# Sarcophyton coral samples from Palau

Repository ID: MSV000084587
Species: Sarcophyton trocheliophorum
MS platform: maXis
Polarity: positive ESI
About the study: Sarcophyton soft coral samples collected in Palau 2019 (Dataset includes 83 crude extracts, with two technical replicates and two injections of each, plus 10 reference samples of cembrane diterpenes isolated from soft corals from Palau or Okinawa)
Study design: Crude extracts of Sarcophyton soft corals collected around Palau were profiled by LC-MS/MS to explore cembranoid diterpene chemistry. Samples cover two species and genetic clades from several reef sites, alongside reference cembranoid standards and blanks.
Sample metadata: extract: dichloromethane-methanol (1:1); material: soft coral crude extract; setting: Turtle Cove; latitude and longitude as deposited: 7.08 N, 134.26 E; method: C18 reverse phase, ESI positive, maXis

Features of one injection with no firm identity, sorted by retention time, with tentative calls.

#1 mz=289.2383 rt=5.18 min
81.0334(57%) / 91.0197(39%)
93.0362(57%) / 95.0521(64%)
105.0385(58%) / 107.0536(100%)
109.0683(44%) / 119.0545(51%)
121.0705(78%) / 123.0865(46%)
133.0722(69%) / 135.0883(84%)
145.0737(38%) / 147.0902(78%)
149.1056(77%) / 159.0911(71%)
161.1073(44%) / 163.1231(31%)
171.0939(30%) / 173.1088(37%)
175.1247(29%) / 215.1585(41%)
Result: Fragments with one fitting formula: 163.1231 C10H15N2+, 161.1073 C10H13N2+, 81.0334 C5H5O+.

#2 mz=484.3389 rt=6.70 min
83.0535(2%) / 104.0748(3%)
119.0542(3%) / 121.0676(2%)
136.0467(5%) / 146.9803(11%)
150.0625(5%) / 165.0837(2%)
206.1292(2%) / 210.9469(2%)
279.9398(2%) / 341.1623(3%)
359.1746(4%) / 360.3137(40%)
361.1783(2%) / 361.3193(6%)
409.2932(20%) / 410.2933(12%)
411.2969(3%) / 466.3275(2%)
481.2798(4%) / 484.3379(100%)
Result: Ranked ion formulas (unconfirmed): C25H46N3O6+, score 0.24.

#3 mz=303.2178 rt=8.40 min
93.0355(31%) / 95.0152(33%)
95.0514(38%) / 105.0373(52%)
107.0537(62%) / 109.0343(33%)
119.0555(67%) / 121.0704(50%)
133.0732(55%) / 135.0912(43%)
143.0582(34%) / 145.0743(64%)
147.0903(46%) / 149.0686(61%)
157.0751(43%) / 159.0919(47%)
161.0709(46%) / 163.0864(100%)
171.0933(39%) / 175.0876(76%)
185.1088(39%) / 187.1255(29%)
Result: Fragments with one fitting formula: 135.0912 C8H11N2+.

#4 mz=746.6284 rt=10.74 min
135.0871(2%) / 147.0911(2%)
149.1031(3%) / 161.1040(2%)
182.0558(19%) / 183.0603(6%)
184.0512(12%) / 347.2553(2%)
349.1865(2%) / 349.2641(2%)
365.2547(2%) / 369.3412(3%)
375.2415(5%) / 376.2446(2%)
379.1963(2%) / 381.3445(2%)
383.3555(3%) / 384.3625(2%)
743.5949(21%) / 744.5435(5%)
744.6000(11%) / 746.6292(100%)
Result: Fragments with one fitting formula: 147.0911 C9H11N2+.
